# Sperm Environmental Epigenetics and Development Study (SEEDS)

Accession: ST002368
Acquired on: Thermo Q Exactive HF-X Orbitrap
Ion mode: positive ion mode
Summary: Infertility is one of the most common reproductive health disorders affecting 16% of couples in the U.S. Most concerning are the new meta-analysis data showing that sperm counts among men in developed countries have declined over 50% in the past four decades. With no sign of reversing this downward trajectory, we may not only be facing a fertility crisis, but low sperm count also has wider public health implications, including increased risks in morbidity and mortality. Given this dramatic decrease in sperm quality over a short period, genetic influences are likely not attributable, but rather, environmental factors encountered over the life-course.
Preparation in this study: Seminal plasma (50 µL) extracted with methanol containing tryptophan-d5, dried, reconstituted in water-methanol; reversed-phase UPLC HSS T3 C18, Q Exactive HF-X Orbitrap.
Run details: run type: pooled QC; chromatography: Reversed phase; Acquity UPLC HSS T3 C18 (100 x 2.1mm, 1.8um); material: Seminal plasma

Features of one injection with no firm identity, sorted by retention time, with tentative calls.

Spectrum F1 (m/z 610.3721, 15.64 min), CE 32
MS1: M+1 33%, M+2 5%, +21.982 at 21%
strong (>30%): 184.0735 [C5H15NO4P+]
medium (5-30%): 86.0965 [C5H12N+] 125.0000 [C2H6O4P+] 610.3726 [C29H57NO10P+ precursor]
Assignment: A weak lead: PC 21:1;O2, C29H56NO10P, [M+H]+.

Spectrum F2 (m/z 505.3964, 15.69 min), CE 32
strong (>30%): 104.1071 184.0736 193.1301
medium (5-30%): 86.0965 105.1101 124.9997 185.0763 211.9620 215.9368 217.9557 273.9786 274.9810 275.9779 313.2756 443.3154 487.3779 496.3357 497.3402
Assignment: Fragments with one fitting formula: 104.1071 C5H14NO+, 86.0965 C5H12N+. Possible markers: 104.1071 (choline). The spectrum may be mixed.

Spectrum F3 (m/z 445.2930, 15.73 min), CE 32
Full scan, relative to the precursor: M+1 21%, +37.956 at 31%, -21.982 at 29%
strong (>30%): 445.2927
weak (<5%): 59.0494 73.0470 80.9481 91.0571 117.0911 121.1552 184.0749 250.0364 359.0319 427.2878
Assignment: Fragments with one fitting formula: 117.0911 C6H13O2+, 59.0494 C3H7O+.

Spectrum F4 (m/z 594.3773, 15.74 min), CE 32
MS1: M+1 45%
strong (>30%): 184.0736 [C5H15NO4P+]
medium (5-30%): 86.0966 [C5H12N+] 125.0001 [C2H6O4P+] 594.3762 [C29H57NO9P+ precursor]
Assignment: Probably PC 21:1;O, C29H57NO9P, as [M]+.

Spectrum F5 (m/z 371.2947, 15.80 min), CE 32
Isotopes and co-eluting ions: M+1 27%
strong (>30%): 371.2925 [C25H39O2+ precursor]
medium (5-30%): 73.0468 81.0698 [C6H9+] 95.0858 [C7H11+] 107.0855 [C8H11+] 109.1005 [C8H13+] 121.1010 [C9H13+] 133.1008 [C10H13+] 135.1177 [C10H15+] 147.1174 [C11H15+] 161.1329 [C12H17+] 202.8742 215.1797 [C16H23+] 220.8839 285.0090 304.9446 310.9347 322.9515
Assignment: Tentative composition C25H39O2+.

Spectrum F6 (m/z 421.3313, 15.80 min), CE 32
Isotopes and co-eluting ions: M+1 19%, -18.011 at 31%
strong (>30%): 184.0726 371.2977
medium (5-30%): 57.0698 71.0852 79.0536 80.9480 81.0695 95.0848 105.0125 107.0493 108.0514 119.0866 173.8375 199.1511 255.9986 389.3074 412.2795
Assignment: Fragments with one fitting formula: 107.0493 C7H7O+, 81.0695 C6H9+, 71.0852 C5H11+, 57.0698 C4H9+.

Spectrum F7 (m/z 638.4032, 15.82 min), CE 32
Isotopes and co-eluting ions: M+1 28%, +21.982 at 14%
strong (>30%): 184.0736 [C5H15NO4P+]
medium (5-30%): 86.0965 [C5H12N+] 125.0001 [C2H6O4P+]
weak (<5%): 638.4042 [C31H61NO10P+ precursor]
Assignment: A weak lead: PC 23:1;O2, C31H60NO10P, [M+H]+.

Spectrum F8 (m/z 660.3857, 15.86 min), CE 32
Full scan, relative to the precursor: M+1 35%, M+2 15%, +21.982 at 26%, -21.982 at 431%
strong (>30%): 86.0961 146.9820 477.3184 601.3096 660.3901
medium (5-30%): 57.9506 88.9654 104.1078 184.0731 385.8741 463.2164 485.2591 524.2686
Assignment: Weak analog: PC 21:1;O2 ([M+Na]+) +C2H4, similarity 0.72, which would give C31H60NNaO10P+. Fragments with one fitting formula: 86.0961 C5H12N+.

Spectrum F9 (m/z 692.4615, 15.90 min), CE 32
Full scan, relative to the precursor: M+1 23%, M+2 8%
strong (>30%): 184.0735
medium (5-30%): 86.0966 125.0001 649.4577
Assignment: Mass differences fit HNCO to 649.4577. Fragments with one fitting formula: 86.0966 C5H12N+.

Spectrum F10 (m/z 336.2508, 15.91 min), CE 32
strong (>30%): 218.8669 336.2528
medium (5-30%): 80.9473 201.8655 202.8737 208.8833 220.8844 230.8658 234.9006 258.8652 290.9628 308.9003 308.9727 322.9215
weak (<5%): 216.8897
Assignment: Tentative composition C18H35NNaO3+. This ion alone may not settle the call. The spectrum may be mixed.

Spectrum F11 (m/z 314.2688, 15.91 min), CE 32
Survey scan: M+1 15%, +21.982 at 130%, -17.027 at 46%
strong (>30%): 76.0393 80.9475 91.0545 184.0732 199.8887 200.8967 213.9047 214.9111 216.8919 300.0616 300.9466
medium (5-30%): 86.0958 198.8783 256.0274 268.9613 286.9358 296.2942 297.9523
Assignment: Fragments with one fitting formula: 91.0545 C7H7+, 76.0393 C2H6NO2+. Possible markers: 91.0545 (benzyl or tropylium).

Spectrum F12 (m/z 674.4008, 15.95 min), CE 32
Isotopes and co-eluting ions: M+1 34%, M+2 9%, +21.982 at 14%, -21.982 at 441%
strong (>30%): 86.0965 [C5H12N+] 146.9818 [C2H5NaO4P+] 491.3347 [C27H48NaO6+] 615.3266 [C29H53NaO10P+ (C3H9N lost)] 674.3980 [C32H62NNaO10P+ precursor]
medium (5-30%): 83.0855 [C6H11+] 213.1118 [C11H17O4+]
weak (<5%): 157.0857 [C8H13O3+] 469.3527 [C27H49O6+]
Assignment: Composition C32H62NNaO10P+; not identified further.

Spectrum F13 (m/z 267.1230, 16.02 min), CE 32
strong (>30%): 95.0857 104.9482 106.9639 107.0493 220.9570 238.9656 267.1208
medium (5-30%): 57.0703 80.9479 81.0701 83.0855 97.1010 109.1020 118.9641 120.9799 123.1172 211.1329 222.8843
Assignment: Fragments with one fitting formula: 123.1172 C9H15+, 107.0493 C7H7O+, 97.1010 C7H13+, 95.0857 C7H11+, 83.0855 C6H11+, 81.0701 C6H9+, 57.0703 C4H9+. The spectrum may be mixed.

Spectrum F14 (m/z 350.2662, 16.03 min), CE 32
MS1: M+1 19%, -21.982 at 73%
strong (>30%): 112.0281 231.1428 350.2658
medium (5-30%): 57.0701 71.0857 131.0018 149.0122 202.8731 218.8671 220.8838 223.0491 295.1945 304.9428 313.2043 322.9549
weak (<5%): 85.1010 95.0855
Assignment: Composition C19H37NNaO3+; not identified further. This ion alone may not settle the call.

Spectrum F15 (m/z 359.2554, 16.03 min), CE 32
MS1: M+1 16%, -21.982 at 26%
strong (>30%): 57.0702 [C4H9+] 71.0857 [C5H11+] 95.0857 [C7H11+] 208.9958 240.1296 241.0218 359.2565 [C21H36NaO3+ precursor]
medium (5-30%): 67.0546 [C5H7+] 81.0701 [C6H9+] 83.0856 [C6H11+] 85.1013 [C6H13+] 109.1015 [C8H13+] 164.9846 166.9850 239.0211 239.2370 [C16H31O+] 242.0213 313.2771
Assignment: Composition C21H36NaO3+; not identified further. This ion alone may not settle the call.

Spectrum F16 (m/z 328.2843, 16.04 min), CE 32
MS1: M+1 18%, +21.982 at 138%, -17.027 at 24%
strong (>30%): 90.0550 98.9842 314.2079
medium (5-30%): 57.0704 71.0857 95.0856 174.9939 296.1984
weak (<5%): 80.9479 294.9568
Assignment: Likely Ala-C16:0, CCCCCCCCCCCCCCCC(=O)NC(C)C(=O)O or a close isomer (C19H37NO3, [M+H]+). Much of the strong signal is not assigned to this ion.

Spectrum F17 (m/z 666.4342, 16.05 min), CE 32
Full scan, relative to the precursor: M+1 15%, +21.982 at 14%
strong (>30%): 184.0733 [C5H15NO4P+]
medium (5-30%): 86.0964 [C5H12N+] 124.9999 [C2H6O4P+]
Assignment: A weak lead: PC 25:1;O2, C33H64NO10P, [M+H]+.

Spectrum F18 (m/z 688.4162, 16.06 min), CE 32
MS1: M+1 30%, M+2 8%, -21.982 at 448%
strong (>30%): 86.0964 [C5H12N+] 146.9818 [C2H5NaO4P+] 505.3499 [C28H50NaO6+] 629.3422 [C30H55NaO10P+ (C3H9N lost)] 688.4159 [C33H64NNaO10P+ precursor]
medium (5-30%): 97.1012 [C7H13+] 125.0962 [C8H13O+] 227.1278 [C12H19O4+] 249.1096 [C12H18NaO4+] 483.3679 [C28H51O6+]
weak (<5%): 71.0730
Assignment: Probably PC 25:1;O2, C33H64NO10P, as [M+Na]+.

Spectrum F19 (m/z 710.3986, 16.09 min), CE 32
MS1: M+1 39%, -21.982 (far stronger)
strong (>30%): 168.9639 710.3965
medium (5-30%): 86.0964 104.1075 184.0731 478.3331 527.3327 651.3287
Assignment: Fragments with one fitting formula: 104.1075 C5H14NO+, 86.0964 C5H12N+.

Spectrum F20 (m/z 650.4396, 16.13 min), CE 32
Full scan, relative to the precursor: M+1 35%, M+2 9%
strong (>30%): 184.0734 [C5H15NO4P+]
medium (5-30%): 86.0964 [C5H12N+] 124.9999 [C2H6O4P+]
weak (<5%): 650.4377 [C33H65NO9P+ precursor]
Assignment: Probably PC 25:1;O, C33H65NO9P, as [M]+.

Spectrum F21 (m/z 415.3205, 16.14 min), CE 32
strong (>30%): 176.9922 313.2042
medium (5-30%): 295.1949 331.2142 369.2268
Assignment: Tentative composition C27H43O3+. This ion alone may not settle the call. The spectrum may be mixed.

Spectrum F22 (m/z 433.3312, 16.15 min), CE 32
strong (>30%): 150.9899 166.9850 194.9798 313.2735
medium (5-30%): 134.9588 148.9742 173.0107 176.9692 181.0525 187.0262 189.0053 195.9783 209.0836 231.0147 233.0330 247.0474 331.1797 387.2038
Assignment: Tentative composition C27H45O4+. This scan alone may not settle the call. Much of the strong signal is not assigned to this ion.

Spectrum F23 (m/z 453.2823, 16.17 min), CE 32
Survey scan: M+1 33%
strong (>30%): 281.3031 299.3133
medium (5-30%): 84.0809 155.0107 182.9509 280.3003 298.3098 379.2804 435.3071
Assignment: Tentative composition C23H42NaO7+. This ion alone may not settle the call. Much of the strong signal is not assigned to this ion.

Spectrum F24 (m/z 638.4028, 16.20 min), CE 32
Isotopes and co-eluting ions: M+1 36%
strong (>30%): 184.0734 [C5H15NO4P+]
medium (5-30%): 86.0964 [C5H12N+] 124.9999 [C2H6O4P+] 638.4020 [C31H61NO10P+ precursor]
Assignment: A weak lead: PC 23:1;O2, C31H60NO10P, [M+H]+.

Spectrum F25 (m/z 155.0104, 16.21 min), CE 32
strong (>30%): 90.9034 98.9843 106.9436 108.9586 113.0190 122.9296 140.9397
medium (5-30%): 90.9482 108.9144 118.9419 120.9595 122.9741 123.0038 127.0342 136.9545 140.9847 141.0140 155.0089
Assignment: Tentative composition C3H8O5P+. The call may need more than this one scan. Much of the strong signal is not assigned to this ion.
